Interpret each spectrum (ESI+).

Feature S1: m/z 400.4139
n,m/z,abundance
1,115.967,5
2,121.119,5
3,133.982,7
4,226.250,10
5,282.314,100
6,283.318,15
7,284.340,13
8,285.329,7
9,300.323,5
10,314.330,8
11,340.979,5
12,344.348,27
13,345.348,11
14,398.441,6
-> Ion formula probably C25H54NO2+. This scan alone may not settle the call. RT = 10.4 min

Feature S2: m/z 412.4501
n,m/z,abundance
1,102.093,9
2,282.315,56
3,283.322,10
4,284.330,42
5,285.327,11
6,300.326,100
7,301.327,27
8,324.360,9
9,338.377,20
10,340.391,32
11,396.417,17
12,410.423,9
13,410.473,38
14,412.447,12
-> Ion formula probably C27H58NO+. This scan alone may not settle the call. RT = 10.5 min

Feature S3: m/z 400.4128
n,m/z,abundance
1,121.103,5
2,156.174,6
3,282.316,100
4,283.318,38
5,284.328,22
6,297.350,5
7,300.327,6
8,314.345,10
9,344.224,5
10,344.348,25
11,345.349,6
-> Ion formula probably C25H54NO2+. This scan alone may not settle the call. RT = 10.5 min.
Chance of each structure for C25H50O2 [M+NH4]+: Pentacosanoic acid, CCCCCCCCCCCCCCCCCCCCCCCCC(=O)O, p=0.13; Methyl tetracosanoate, CCCCCCCCCCCCCCCCCCCCCCCC(=O)OC, p=0.04; Stearyl heptanoate, CCCCCCCCCCCCCCCCCCOC(=O)CCCCCC, p=0.03; not listed, p=0.80
Assigned peaks: 314.345 C20H44NO+ (C5H10O lost); 300.327 C19H42NO+ (C6H12O lost); 282.316 C19H40N+ (C6H14O2 lost)

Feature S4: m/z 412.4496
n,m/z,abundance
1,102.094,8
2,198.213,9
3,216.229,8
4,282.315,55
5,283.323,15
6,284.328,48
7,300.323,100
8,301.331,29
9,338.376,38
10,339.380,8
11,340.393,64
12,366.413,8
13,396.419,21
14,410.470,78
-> Ion formula probably C27H58NO+. This scan alone may not settle the call. RT = 10.5 min

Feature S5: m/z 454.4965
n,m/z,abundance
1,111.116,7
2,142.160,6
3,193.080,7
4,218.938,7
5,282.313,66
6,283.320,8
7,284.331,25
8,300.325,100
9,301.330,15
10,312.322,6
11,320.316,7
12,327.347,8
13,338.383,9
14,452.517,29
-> Ion formula probably C30H64NO+. This scan alone may not settle the call. RT = 10.5 min.
Assigned peaks: 300.325 C19H42NO+ (C11H22 lost); 284.331 C19H42N+ (C11H22O lost); 142.160 C9H20N+

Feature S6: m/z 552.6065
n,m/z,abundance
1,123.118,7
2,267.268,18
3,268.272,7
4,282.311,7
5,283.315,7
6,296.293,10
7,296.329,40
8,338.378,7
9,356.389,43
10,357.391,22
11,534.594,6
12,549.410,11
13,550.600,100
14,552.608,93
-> Ion formula probably C37H78NO+. This scan alone may not settle the call. RT = 10.6 min

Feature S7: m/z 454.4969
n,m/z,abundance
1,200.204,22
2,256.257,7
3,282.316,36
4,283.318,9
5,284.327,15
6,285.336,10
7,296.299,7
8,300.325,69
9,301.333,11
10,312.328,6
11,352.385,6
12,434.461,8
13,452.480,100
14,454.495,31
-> Ion formula probably C30H64NO+. This scan alone may not settle the call. RT = 10.6 min

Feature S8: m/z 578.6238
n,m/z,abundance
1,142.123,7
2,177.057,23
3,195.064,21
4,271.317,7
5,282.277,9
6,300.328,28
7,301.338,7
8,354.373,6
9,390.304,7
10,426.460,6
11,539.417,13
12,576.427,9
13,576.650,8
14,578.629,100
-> Ion formula probably C39H80NO+. This scan alone may not settle the call. RT = 10.6 min

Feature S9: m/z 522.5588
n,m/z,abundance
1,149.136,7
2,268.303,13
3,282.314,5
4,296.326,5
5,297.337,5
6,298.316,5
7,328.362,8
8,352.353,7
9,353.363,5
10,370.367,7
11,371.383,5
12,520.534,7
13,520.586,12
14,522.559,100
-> Ion formula probably C35H72NO+. This scan alone may not settle the call. RT = 10.6 min

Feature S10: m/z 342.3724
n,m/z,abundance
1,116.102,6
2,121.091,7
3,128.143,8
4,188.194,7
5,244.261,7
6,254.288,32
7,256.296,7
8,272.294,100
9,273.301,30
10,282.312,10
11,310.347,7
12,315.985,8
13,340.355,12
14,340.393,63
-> Ion formula probably C22H48NO+. The call may need more than this one scan. RT = 10.6 min

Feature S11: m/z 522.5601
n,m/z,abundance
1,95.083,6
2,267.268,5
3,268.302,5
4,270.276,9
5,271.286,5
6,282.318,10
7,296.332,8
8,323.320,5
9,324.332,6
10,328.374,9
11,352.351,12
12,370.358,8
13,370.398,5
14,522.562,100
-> Ion formula probably C35H72NO+. This scan alone may not settle the call. RT = 10.6 min

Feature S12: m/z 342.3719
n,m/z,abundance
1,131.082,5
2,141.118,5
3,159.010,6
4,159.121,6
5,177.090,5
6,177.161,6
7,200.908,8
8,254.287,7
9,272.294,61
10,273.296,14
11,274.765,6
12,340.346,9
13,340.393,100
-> Ion formula probably C22H48NO+. The call may need more than this one scan. Some main peaks are unassigned, so the spectrum may be mixed. RT = 10.7 min

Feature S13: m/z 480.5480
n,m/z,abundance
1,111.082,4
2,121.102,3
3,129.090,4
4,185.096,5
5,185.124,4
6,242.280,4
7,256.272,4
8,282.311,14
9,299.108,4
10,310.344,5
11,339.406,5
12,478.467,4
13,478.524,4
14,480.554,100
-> Ion formula probably C33H70N+. This scan alone may not settle the call. RT = 10.7 min

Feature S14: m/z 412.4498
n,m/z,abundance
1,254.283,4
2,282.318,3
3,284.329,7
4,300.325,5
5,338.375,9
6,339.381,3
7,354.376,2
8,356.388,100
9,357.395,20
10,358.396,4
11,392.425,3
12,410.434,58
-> Ion formula probably C27H58NO+. This scan alone may not settle the call. RT = 10.7 min.
Assigned peaks: 356.388 C23H50NO+ (C4H8 lost); 300.325 C19H42NO+ (C8H16 lost); 254.283 C17H36N+ (C10H22O lost)

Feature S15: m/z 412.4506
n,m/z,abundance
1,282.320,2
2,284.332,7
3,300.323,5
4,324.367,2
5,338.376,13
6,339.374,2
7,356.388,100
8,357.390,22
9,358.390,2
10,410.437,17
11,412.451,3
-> Ion formula probably C27H58NO+. RT = 10.7 min.
Assigned peaks: 412.451 C27H58NO+ (precursor); 356.388 C23H50NO+ (C4H8 lost); 284.332 C19H42N+ (C8H16O lost)

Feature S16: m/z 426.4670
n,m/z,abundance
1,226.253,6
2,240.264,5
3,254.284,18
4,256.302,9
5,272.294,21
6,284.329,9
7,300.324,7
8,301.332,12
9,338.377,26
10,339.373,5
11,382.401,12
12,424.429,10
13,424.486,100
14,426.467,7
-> Ion formula probably C28H60NO+. This scan alone may not settle the call. RT = 10.8 min

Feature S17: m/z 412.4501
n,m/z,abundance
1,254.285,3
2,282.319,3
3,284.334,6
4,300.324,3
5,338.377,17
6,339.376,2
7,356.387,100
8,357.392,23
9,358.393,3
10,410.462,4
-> Ion formula probably C27H58NO+. This scan alone may not settle the call. RT = 10.8 min

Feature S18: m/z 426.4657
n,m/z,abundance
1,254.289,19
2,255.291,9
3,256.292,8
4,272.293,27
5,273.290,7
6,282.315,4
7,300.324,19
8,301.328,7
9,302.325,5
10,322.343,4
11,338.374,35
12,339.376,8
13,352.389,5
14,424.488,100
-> Ion formula probably C28H60NO+. This scan alone may not settle the call. Some main peaks are unassigned, so the spectrum may be mixed. RT = 10.8 min

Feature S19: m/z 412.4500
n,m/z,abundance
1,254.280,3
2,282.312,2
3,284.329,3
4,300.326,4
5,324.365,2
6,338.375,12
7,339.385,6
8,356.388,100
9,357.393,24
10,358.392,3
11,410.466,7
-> Ion formula probably C27H58NO+. This scan alone may not settle the call. RT = 10.8 min.
Assigned peaks: 356.388 C23H50NO+ (C4H8 lost)

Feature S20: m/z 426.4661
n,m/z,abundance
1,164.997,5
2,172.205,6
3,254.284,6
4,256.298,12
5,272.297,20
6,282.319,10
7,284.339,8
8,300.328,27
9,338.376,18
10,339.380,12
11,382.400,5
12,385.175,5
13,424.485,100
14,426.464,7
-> Ion formula probably C28H60NO+. This scan alone may not settle the call. RT = 10.8 min

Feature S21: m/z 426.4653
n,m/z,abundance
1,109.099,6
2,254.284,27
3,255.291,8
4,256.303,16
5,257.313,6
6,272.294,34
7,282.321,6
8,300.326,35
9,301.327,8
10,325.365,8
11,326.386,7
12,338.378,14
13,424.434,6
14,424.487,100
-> Ion formula probably C28H60NO+. This scan alone may not settle the call. RT = 10.8 min

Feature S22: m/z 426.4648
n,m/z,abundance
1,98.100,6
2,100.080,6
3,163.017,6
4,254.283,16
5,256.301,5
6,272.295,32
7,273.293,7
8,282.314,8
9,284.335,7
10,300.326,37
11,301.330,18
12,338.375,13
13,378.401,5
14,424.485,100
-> Ion formula probably C28H60NO+. This scan alone may not settle the call. Some main peaks are unassigned, so the spectrum may be mixed. RT = 10.8 min

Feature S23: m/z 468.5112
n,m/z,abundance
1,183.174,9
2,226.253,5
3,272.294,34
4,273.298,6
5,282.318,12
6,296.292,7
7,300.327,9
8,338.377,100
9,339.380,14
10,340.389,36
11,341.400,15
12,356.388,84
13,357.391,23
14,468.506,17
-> Ion formula probably C31H66NO+. This scan alone may not settle the call. RT = 10.9 min

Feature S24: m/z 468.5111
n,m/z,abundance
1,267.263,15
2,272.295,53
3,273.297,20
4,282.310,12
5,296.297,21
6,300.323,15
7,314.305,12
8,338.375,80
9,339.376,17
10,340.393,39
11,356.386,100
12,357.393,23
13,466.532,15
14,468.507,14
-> Ion formula probably C31H66NO+. This scan alone may not settle the call. RT = 10.9 min

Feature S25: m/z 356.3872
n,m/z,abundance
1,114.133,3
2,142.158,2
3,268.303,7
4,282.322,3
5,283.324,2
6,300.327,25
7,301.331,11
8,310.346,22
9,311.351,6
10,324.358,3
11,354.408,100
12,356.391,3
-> Ion formula probably C23H50NO+. Possibly formed in the source. Some main peaks are unassigned, so the spectrum may be mixed. RT = 10.9 min

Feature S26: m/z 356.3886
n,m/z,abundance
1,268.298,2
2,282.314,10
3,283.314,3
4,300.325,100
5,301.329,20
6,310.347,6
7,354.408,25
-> Ion formula probably C23H50NO+. Possibly formed in the source. RT = 10.9 min

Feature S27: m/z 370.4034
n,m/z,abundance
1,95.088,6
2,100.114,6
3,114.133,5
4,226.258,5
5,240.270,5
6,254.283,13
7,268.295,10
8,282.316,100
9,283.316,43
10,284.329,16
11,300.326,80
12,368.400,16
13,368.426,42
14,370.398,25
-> Ion formula probably C24H52NO+. This scan alone may not settle the call. RT = 11.3 min.
Assigned peaks: 300.326 C19H42NO+ (C5H10 lost); 282.316 C19H40N+ (C5H12O lost); 240.270 C16H34N+ (C8H18O lost)

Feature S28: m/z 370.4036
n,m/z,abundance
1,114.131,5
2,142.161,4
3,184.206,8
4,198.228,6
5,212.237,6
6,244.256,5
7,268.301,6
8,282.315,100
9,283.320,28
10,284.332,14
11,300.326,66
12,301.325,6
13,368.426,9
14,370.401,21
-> Ion formula probably C24H52NO+. This scan alone may not settle the call. RT = 11.3 min.
Assigned peaks: 300.326 C19H42NO+ (C5H10 lost); 284.332 C19H42N+ (C5H10O lost); 282.315 C19H40N+ (C5H12O lost); 268.301 C18H38N+ (C6H14O lost); 184.206 C12H26N+ (C12H26O lost)

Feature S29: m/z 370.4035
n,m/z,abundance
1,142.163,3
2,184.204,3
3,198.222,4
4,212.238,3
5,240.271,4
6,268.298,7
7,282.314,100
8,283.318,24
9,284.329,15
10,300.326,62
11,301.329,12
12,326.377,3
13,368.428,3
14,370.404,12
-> Ion formula probably C24H52NO+. This scan alone may not settle the call. RT = 11.3 min

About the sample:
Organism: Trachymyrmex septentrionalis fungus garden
Acquired on: maXis
Material: fungus garden
Method: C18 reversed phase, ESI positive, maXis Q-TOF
Extract: dichloromethane:methanol 2:1
Dataset: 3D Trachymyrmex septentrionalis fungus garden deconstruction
